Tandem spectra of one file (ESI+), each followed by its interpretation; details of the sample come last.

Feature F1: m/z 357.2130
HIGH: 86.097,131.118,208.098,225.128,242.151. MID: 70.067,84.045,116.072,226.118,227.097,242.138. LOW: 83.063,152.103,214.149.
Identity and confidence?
[M+H]+ of C16H28N4O5; a weak lead is Ile-Gln-Pro, CCC(C)C(N)C(=O)NC(CCC(N)=O)C(=O)N1CCCC1C(=O)O or something close to it. Class: Carboxylic acids and derivatives. Confidence 0.50. Retention 2.5 min.
Fragment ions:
  84.045 C4H6NO+
  86.097 C5H12N+
  131.118 C6H15N2O+
  152.103 C4H14N3O3+
  208.098 C11H14NO3+
  226.118 C10H16N3O3+
  242.138 C10H18N4O3+•
  242.151 C11H20N3O3+

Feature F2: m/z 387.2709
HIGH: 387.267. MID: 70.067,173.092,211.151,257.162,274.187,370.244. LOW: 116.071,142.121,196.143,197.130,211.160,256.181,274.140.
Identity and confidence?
Ranked ion formulas (unconfirmed): C17H35N6O4+ (69% of fragment height). If right, neutral C17H34N6O4, [M+H]+. Under C17H35N6O4+: peaks explained: 370.244 C17H32N5O4+, 274.187 C11H24N5O3+, 257.162 C11H21N4O3+, 256.181 C16H22N3+, 173.092 C7H13N2O3+, 116.071 C5H10NO2+. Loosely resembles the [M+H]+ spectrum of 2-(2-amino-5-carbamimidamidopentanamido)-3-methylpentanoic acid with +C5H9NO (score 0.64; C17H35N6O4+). Retention 2.5 min.

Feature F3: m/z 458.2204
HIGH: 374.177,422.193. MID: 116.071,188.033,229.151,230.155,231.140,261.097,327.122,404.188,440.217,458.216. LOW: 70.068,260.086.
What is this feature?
Fragments with one fitting formula: 116.071 C5H10NO2+. Retention 2.5 min.

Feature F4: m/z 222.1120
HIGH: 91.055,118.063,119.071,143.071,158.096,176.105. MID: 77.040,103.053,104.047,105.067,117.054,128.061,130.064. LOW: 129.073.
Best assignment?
Best ion formula, uncertain: C12H16NO3+. This spectrum alone may not be enough to confirm it. Confidence 0.72. Retention 2.5 min.
Fragment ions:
  91.055 C7H7+
  117.054 C5H9O3+
  119.071 C5H11O3+
  143.071 C7H11O3+ (C5H5N lost)
  158.096 C11H12N+ (CH2O2 + H2O lost)
Chance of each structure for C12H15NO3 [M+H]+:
  2-(2-oxopropylamino)-3-phenylpropanoic acid, CC(=O)CNC(Cc1ccccc1)C(=O)O 0.40
  something else 0.60

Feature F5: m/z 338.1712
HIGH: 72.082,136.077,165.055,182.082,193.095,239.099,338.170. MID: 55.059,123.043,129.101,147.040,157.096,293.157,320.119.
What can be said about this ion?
[M+H]+ of C16H23N3O5; a weak lead is Val-Gly-Tyr, CC(C)C(N)C(=O)NCC(=O)NC(Cc1ccc(O)cc1)C(=O)O or something close to it. Class: Polypeptides. Confidence 0.63. Retention 2.5 min.
Fragment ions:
  72.082 C4H10N+
  123.043 C7H7O2+
  136.077 C8H10NO+
  147.040 C4H7N2O4+
  165.055 C9H9O3+
  182.082 C9H12NO3+
  338.170 C16H24N3O5+ (precursor)
Chance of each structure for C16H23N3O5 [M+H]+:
  Val-Gly-Tyr, CC(C)C(N)C(=O)NCC(=O)NC(Cc1ccc(O)cc1)C(=O)O 0.63
  something else 0.37

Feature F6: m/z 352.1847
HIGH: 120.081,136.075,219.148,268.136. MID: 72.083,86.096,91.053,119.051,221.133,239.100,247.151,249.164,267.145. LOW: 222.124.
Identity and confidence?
Best ion formula, uncertain: C17H26N3O5+. Retention 2.5 min.

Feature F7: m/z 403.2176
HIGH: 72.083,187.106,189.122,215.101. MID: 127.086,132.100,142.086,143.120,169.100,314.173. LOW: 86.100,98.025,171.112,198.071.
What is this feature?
Ion formula C17H31N4O7+; adduct and structure open. A better scan would help confirm this. Retention 2.5 min.

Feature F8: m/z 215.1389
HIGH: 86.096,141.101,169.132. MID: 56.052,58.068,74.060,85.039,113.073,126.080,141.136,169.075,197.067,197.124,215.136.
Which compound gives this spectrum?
Ion formula C10H19N2O3+; adduct and structure open. A better scan would help confirm this. Retention 2.5 min.

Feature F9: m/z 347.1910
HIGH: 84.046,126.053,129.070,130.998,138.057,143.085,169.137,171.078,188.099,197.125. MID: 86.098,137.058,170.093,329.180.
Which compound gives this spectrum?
Best ion formula, uncertain: C14H27N4O6+. A better scan would help confirm this. Retention 2.5 min.

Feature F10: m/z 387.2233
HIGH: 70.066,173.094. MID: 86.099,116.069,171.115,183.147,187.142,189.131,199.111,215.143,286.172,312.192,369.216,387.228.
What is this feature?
Best ion formula, uncertain: C17H31N4O6+. A better scan would help confirm this. Retention 2.5 min.

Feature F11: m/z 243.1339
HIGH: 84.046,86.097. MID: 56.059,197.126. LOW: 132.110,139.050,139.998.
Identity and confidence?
Ion formula C11H19N2O4+; adduct and structure open. A better scan would help confirm this. Much of the strong signal is not assigned to this ion. Retention 2.6 min.

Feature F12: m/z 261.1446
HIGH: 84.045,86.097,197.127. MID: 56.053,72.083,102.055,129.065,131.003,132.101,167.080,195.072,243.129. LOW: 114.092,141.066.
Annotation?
C11H21N2O5+; most likely C11H20N2O5 as [M+H]+. No structure assigned. Class: Carboxylic acids and derivatives. A better scan would help confirm this. Confidence 0.92. Retention 2.6 min.
Fragment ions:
  84.045 C4H6NO+
  86.097 C5H12N+
  102.055 C4H8NO2+
  114.092 C6H12NO+
  129.065 C5H9N2O2+
  132.101 C6H14NO2+
  141.066 C6H9N2O2+
Chance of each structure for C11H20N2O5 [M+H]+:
  glutamylisoleucine, CCC(C)C(NC(=O)C(N)CCC(=O)O)C(=O)O 0.09
  Glu-Leu, CC(C)CC(NC(=O)C(N)CCC(=O)O)C(=O)O 0.06
  something else 0.85

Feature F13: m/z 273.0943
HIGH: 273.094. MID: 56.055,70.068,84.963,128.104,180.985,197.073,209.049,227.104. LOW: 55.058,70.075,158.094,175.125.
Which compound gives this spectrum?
Best ion formula, uncertain: C10H18NaO7+. Another ion of the same compound would help confirm this. Much of the strong signal is not assigned to this ion. Retention 2.6 min.

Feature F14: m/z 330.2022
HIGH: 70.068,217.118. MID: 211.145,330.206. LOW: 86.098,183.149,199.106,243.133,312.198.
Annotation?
[M+H]+ of C15H27N3O5; a weak lead is Ile-Thr-Pro, CCC(C)C(N)C(=O)NC(C(=O)N1CCCC1C(=O)O)C(C)O or something close to it. Class: Carboxylic acids and derivatives. A better scan would help confirm this. Confidence 0.52. Retention 2.6 min.
Fragment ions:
  86.098 C5H12N+
  183.149 C10H19N2O+
  211.145 C11H19N2O2+
  217.118 C9H17N2O4+
  330.206 C15H28N3O5+ (precursor)
Chance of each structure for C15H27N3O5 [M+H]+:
  Ile-Thr-Pro, CCC(C)C(N)C(=O)NC(C(=O)N1CCCC1C(=O)O)C(C)O 0.20
  Leu-Thr-Pro, CC(C)CC(N)C(=O)NC(C(=O)N1CCCC1C(=O)O)C(C)O 0.10
  something else 0.70

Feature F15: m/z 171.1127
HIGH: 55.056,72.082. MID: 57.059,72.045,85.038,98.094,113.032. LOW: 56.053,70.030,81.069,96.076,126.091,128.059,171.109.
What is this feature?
Ion formula C8H15N2O2+; adduct and structure open. A better scan would help confirm this. Much of the strong signal is not assigned to this ion. Retention 2.6 min.

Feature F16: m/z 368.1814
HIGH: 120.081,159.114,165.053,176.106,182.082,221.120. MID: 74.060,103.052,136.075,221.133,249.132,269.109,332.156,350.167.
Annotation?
C17H26N3O6+; most likely C17H25N3O6 as [M+H]+. No structure assigned. Confidence 0.83. Retention 2.6 min.
Fragment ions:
  74.060 C3H8NO+
  120.081 C8H10N+
  136.075 C8H10NO+
  159.114 C7H15N2O2+
  165.053 C7H7N3O2+•
  182.082 C9H12NO3+
  221.120 C16H15N+•
Chance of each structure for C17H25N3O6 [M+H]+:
  Val-Ser-Tyr, CC(C)C(N)C(=O)NC(CO)C(=O)NC(Cc1ccc(O)cc1)C(=O)O 0.20
  Ser-Val-Tyr, CC(C)C(NC(=O)C(N)CO)C(=O)NC(Cc1ccc(O)cc1)C(=O)O 0.19
  something else 0.61

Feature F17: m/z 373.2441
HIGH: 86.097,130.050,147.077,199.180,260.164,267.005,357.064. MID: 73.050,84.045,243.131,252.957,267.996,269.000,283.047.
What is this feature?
C17H33N4O5+; most likely C17H32N4O5 as [M+H]+. No structure assigned. Confidence 0.84. Retention 2.6 min.
Fragment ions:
  84.045 C4H6NO+
  86.097 C5H12N+
  130.050 C5H8NO3+
  147.077 C5H11N2O3+
  199.180 C11H23N2O+
  260.164 C16H22NO2+
Chance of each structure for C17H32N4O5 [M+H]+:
  Ile-Ile-Gln, CCC(C)C(N)C(=O)NC(C(=O)NC(CCC(N)=O)C(=O)O)C(C)CC 0.18
  Ile-Leu-Gln, CCC(C)C(N)C(=O)NC(CC(C)C)C(=O)NC(CCC(N)=O)C(=O)O 0.14
  Leu-Ile-Gln, CCC(C)C(NC(=O)C(N)CC(C)C)C(=O)NC(CCC(N)=O)C(=O)O 0.10
  Leu-Leu-Gln, CC(C)CC(N)C(=O)NC(CC(C)C)C(=O)NC(CCC(N)=O)C(=O)O 0.10
  something else 0.48

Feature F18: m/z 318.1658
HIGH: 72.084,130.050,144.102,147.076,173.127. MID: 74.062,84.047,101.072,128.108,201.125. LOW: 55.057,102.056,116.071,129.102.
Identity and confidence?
C13H24N3O6+; most likely C13H23N3O6 as [M+H]+. No structure assigned. Retention 2.6 min.

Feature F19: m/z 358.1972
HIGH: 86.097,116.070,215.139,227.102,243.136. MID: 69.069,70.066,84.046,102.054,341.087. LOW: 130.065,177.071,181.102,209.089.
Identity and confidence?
[M+H]+ of C16H27N3O6; a weak lead is Ile-Glu-Pro, CCC(C)C(N)C(=O)NC(CCC(=O)O)C(=O)N1CCCC1C(=O)O or something close to it. Class: Carboxylic acids and derivatives. Confidence 0.52. Retention 2.6 min.
Fragment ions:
  86.097 C5H12N+
  130.065 C9H8N+
  177.071 C14H9+
  181.102 C14H13+
  215.139 C10H19N2O3+
  243.136 C14H17N3O+•
Chance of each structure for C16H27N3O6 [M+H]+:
  Ile-Glu-Pro, CCC(C)C(N)C(=O)NC(CCC(=O)O)C(=O)N1CCCC1C(=O)O 0.26
  Leu-Glu-Pro, CC(C)CC(N)C(=O)NC(CCC(=O)O)C(=O)N1CCCC1C(=O)O 0.08
  something else 0.66

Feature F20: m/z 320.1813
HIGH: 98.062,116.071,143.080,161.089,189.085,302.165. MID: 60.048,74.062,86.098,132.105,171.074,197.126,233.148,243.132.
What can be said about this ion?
Ion formula C13H26N3O6+; adduct and structure open. A better scan would help confirm this. Retention 2.6 min.

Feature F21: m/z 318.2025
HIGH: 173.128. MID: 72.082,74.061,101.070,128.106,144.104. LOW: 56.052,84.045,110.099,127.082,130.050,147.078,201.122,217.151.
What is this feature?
Best ion formula, uncertain: C14H28N3O5+. This spectrum alone may not be enough to confirm it. Confidence 0.57. Retention 2.6 min.
Fragment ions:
  74.061 C3H8NO+
  84.045 C4H6NO+
  130.050 C5H8NO3+
  147.078 C5H11N2O3+
  173.128 C8H17N2O2+

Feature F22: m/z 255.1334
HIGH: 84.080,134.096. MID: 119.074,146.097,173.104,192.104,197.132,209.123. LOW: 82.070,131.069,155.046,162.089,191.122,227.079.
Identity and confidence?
C12H19N2O4+; most likely C12H18N2O4 as [M+H]+. No structure assigned. A better scan would help confirm this. Confidence 0.92. Retention 2.6 min.
Fragment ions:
  84.080 C5H10N+
  119.074 C8H9N+•
  134.096 C9H12N+
  146.097 C10H12N+
  155.046 C6H7N2O3+
Chance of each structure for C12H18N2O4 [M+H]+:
  NC(CCCCn1cccc1C(=O)CO)C(=O)O (in silico) 0.15
  something else 0.85

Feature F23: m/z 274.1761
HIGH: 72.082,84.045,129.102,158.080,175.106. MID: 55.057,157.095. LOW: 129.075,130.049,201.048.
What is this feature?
C12H24N3O4+; most likely C12H23N3O4 as [M+H]+. No structure assigned. Class: Carboxylic acids and derivatives. A better scan would help confirm this. Confidence 0.92. Retention 2.6 min.
Fragment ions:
  84.045 C4H6NO+
  129.102 C6H13N2O+
  130.049 C5H8NO3+
  158.080 C7H12NO3+

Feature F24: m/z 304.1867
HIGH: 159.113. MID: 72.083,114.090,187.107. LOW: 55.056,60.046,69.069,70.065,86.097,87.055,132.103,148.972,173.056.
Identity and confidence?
Fragments with one fitting formula: 173.056 C6H9N2O4+, 132.103 C6H14NO2+, 87.055 C3H7N2O+, 86.097 C5H12N+, 70.065 C4H8N+. Retention 2.7 min.

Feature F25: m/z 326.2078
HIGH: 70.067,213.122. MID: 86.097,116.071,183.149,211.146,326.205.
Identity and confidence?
Fragments with one fitting formula: 116.071 C5H10NO2+, 86.097 C5H12N+. Retention 2.7 min.

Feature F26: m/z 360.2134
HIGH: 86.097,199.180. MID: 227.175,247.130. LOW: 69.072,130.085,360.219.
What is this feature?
C16H30N3O6+; most likely C16H29N3O6 as [M+H]+. No structure assigned. Confidence 0.98. Retention 2.7 min.
Fragment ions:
  86.097 C5H12N+
  199.180 C11H23N2O+
  227.175 C12H23N2O2+
  247.130 C10H19N2O5+
Chance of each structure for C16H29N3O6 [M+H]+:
  Ile-Ile-Asp, CCC(C)C(N)C(=O)NC(C(=O)NC(CC(=O)O)C(=O)O)C(C)CC 0.11
  Ile-Leu-Asp, CCC(C)C(N)C(=O)NC(CC(C)C)C(=O)NC(CC(=O)O)C(=O)O 0.09
  Leu-Ile-Asp, CCC(C)C(NC(=O)C(N)CC(C)C)C(=O)NC(CC(=O)O)C(=O)O 0.08
  Leu-Leu-Asp, CC(C)CC(N)C(=O)NC(CC(C)C)C(=O)NC(CC(=O)O)C(=O)O 0.06
  something else 0.66

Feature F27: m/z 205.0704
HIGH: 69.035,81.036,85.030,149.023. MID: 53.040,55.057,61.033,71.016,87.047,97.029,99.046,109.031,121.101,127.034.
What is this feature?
Fragments with one fitting formula: 97.029 C5H5O2+. Retention 2.7 min.

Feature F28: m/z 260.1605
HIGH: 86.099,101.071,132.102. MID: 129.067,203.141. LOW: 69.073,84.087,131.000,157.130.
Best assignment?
C11H22N3O4+; most likely C11H21N3O4 as [M+H]+. No structure assigned. Class: Polypeptides. A better scan would help confirm this. Confidence 0.93. Retention 2.7 min.
Fragment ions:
  101.071 C4H9N2O+
  129.067 C5H9N2O2+
  132.102 C6H14NO2+
Chance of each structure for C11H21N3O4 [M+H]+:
  Ala-Gly-Leu, CC(C)CC(NC(=O)CNC(=O)C(C)N)C(=O)O 0.40
  Ala-Gly-Ile, CCC(C)C(NC(=O)CNC(=O)C(C)N)C(=O)O 0.07
  something else 0.53

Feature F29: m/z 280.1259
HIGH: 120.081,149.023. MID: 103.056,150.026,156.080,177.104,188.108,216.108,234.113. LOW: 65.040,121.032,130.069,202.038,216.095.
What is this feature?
Fragments with one fitting formula: 120.081 C8H10N+. Often a marker: 120.081 (phenylalanine immonium); isomers are possible. Retention 2.7 min.

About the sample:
Source given for the study: vinegar
Instrument: Agilent 5977B,  TripleTOF5600
Sample: material: commercial vinegar
Data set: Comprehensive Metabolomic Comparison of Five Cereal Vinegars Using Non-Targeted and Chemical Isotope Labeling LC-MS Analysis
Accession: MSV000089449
